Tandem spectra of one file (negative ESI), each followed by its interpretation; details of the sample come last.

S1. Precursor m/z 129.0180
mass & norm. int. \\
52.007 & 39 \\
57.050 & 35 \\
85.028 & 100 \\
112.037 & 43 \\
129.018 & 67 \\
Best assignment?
Likely inorganic or metal-containing ion. A better scan would help confirm this. The spectrum may be mixed. RT = 26.2 min Energy setting: 21.5.

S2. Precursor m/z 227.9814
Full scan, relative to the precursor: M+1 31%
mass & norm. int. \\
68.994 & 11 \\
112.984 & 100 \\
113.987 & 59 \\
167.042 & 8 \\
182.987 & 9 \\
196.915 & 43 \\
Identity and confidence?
Likely inorganic or metal-containing ion. RT = 26.2 min Energy setting: 21.5.

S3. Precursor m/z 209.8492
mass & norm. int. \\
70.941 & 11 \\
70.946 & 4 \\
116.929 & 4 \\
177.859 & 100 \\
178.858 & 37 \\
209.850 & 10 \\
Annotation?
Likely inorganic or metal-containing ion. A better scan would help confirm this. RT = 26.2 min Energy setting: 21.5.

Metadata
Sample origin: Solanum lycopersicum
Acquired on: Thermo Q Exactive Plus Orbitrap
Study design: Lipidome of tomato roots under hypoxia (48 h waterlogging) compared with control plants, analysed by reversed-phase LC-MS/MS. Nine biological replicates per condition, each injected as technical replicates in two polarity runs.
Strain: Moneymaker
Extract: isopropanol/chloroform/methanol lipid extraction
Method: C30 reversed phase, negative mode
Treatment: hypoxia (48 h waterlogging)
Material: roots
Title: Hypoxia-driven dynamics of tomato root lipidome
